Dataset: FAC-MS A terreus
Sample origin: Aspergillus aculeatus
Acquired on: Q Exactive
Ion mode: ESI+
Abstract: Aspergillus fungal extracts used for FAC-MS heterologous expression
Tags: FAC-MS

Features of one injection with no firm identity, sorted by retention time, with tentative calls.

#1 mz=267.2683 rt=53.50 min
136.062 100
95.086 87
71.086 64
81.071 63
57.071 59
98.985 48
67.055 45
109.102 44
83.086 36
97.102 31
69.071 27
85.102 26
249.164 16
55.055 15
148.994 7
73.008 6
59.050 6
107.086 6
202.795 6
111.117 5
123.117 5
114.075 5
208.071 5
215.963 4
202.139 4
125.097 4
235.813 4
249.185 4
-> Low-mass fragments fit 123.117 C9H15+, 111.117 C8H15+, 109.102 C8H13+, 97.102 C7H13+, 95.086 C7H11+, 85.102 C6H13+, 83.086 C6H11+, 81.071 C6H9+, 71.086 C5H11+, 69.071 C5H9+, 67.055 C5H7+, 59.050 C3H7O+, 57.071 C4H9+, 55.055 C4H7+.

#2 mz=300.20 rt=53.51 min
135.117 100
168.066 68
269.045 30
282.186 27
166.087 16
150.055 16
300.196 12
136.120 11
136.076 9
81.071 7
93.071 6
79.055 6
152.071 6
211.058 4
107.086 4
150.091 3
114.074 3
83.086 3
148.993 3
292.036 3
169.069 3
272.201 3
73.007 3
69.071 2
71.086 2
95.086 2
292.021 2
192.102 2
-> Low-mass fragments fit 93.071 C7H9+, 81.071 C6H9+, 79.055 C6H7+.

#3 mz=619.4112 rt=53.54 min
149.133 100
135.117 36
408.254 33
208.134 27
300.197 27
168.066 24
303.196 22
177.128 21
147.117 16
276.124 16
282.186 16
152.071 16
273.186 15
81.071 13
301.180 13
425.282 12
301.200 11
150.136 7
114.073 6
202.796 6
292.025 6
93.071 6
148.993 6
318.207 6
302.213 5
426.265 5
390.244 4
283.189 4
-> Low-mass fragments fit 149.133 C11H17+, 147.117 C11H15+, 93.071 C7H9+, 81.071 C6H9+.

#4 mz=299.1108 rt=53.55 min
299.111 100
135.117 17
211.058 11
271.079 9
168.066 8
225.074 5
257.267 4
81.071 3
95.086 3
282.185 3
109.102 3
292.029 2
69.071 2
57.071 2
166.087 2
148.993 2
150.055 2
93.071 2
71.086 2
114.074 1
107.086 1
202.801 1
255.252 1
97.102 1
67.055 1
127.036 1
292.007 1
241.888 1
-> Low-mass fragments fit 109.102 C8H13+, 107.086 C8H11+, 97.102 C7H13+, 95.086 C7H11+, 93.071 C7H9+, 81.071 C6H9+, 71.086 C5H11+, 69.071 C5H9+, 67.055 C5H7+, 57.071 C4H9+.

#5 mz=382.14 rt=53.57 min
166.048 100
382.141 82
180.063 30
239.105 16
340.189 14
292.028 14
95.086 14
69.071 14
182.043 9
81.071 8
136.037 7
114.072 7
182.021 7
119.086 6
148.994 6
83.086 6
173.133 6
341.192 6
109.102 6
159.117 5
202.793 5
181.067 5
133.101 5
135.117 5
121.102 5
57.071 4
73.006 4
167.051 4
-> Low-mass fragments fit 119.086 C9H11+, 109.102 C8H13+, 95.086 C7H11+, 83.086 C6H11+, 81.071 C6H9+, 69.071 C5H9+.

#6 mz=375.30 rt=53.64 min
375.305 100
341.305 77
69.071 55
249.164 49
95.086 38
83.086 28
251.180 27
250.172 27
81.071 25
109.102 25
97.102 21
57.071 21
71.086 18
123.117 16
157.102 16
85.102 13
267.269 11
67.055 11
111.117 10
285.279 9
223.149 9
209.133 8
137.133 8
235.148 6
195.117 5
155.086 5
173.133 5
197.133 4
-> Low-mass fragments fit 157.102 C12H13+, 155.086 C12H11+, 137.133 C10H17+, 123.117 C9H15+, 111.117 C8H15+, 109.102 C8H13+, 97.102 C7H13+, 95.086 C7H11+, 85.102 C6H13+, 83.086 C6H11+, 81.071 C6H9+, 71.086 C5H11+, 69.071 C5H9+, 67.055 C5H7+, 57.071 C4H9+.

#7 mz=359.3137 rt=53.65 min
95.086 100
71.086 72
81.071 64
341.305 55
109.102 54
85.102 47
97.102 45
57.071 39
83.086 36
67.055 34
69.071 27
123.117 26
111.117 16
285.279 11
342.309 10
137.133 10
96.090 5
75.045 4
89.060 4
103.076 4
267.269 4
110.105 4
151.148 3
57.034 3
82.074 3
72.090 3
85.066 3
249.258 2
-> Low-mass fragments fit 137.133 C10H17+, 123.117 C9H15+, 111.117 C8H15+, 109.102 C8H13+, 97.102 C7H13+, 95.086 C7H11+, 85.102 C6H13+, 83.086 C6H11+, 81.071 C6H9+, 71.086 C5H11+, 69.071 C5H9+, 67.055 C5H7+, 57.071 C4H9+.

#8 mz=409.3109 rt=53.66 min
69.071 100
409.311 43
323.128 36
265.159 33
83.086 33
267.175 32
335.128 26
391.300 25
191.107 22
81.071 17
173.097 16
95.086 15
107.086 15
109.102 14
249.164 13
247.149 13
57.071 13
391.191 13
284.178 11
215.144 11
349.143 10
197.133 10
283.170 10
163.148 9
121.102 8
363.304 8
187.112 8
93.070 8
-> Low-mass fragments fit 163.148 C12H19+, 121.102 C9H13+, 109.102 C8H13+, 107.086 C8H11+, 95.086 C7H11+, 93.070 C7H9+, 83.086 C6H11+, 81.071 C6H9+, 69.071 C5H9+, 57.071 C4H9+.

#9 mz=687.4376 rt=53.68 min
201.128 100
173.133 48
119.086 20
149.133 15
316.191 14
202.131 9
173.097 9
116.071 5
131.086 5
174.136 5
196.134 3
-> Low-mass fragments fit 149.133 C11H17+, 131.086 C10H11+, 119.086 C9H11+, 116.071 C5H10NO2+.

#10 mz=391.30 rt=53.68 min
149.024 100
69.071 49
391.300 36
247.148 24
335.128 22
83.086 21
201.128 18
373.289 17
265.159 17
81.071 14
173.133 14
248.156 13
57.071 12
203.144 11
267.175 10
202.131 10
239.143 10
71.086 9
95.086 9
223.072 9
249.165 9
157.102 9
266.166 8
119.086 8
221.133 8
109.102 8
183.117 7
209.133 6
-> Low-mass fragments fit 157.102 C12H13+, 119.086 C9H11+, 109.102 C8H13+, 95.086 C7H11+, 83.086 C6H11+, 81.071 C6H9+, 71.086 C5H11+, 69.071 C5H9+, 57.071 C4H9+.

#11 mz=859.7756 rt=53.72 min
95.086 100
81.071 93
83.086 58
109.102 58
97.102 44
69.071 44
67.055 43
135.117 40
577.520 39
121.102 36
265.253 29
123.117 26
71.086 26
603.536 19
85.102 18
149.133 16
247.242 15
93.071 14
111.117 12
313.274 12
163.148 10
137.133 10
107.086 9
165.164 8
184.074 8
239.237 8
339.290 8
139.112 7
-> Low-mass fragments fit 165.164 C12H21+, 163.148 C12H19+, 149.133 C11H17+, 139.112 C9H15O+, 137.133 C10H17+, 123.117 C9H15+, 121.102 C9H13+, 111.117 C8H15+, 109.102 C8H13+, 107.086 C8H11+, 97.102 C7H13+, 95.086 C7H11+, 93.071 C7H9+, 85.102 C6H13+, 83.086 C6H11+, 81.071 C6H9+, 71.086 C5H11+, 69.071 C5H9+, 67.055 C5H7+.

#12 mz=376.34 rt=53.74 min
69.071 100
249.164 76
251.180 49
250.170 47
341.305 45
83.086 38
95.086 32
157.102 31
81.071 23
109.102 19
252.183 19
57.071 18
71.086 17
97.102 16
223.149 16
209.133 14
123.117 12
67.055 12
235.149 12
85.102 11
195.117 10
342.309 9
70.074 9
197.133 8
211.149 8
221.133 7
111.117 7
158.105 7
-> Low-mass fragments fit 157.102 C12H13+, 123.117 C9H15+, 111.117 C8H15+, 109.102 C8H13+, 97.102 C7H13+, 95.086 C7H11+, 85.102 C6H13+, 83.086 C6H11+, 81.071 C6H9+, 71.086 C5H11+, 69.071 C5H9+, 67.055 C5H7+, 57.071 C4H9+.

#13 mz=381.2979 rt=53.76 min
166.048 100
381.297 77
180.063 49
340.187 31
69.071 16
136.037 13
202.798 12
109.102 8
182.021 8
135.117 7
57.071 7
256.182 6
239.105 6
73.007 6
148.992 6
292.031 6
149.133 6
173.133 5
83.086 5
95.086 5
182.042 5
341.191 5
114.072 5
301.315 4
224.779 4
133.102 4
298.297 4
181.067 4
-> Low-mass fragments fit 149.133 C11H17+, 109.102 C8H13+, 95.086 C7H11+, 83.086 C6H11+, 69.071 C5H9+, 57.071 C4H9+.

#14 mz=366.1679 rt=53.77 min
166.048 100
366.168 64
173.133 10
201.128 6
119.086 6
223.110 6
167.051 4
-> Low-mass fragments fit 119.086 C9H11+.

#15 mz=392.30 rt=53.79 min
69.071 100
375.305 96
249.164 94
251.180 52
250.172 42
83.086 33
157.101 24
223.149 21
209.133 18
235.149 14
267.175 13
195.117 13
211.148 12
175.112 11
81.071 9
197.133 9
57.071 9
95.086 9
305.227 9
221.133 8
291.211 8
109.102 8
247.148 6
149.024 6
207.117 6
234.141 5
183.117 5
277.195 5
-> Low-mass fragments fit 157.101 C12H13+, 109.102 C8H13+, 95.086 C7H11+, 83.086 C6H11+, 81.071 C6H9+, 69.071 C5H9+, 57.071 C4H9+.

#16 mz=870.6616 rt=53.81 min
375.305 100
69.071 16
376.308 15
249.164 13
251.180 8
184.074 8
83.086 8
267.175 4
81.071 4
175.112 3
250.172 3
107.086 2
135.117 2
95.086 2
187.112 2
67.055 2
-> Low-mass fragments fit 83.086 C6H11+, 69.071 C5H9+.

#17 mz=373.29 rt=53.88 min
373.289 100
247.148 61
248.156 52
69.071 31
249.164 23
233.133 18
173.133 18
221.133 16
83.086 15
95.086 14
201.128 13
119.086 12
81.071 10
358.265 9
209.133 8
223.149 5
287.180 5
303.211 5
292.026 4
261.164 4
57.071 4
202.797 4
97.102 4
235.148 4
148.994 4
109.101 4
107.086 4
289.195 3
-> Low-mass fragments fit 119.086 C9H11+, 109.101 C8H13+, 107.086 C8H11+, 97.102 C7H13+, 95.086 C7H11+, 83.086 C6H11+, 81.071 C6H9+, 69.071 C5H9+, 57.071 C4H9+.

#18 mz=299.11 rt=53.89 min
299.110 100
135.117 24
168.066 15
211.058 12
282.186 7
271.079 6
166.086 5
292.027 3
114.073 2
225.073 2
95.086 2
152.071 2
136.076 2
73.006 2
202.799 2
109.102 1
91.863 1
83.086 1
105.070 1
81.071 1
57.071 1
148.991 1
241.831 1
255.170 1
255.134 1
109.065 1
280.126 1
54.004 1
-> Low-mass fragments fit 152.071 C8H10NO2+, 109.102 C8H13+, 109.065 C7H9O+, 105.070 C8H9+, 95.086 C7H11+, 83.086 C6H11+, 81.071 C6H9+, 57.071 C4H9+.

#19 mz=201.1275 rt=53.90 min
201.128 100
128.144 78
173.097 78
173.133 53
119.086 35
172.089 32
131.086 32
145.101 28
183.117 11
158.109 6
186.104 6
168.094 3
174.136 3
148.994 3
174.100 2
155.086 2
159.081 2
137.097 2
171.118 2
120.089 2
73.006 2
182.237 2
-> Low-mass fragments fit 145.101 C11H13+, 131.086 C10H11+, 128.144 C8H18N+, 119.086 C9H11+.
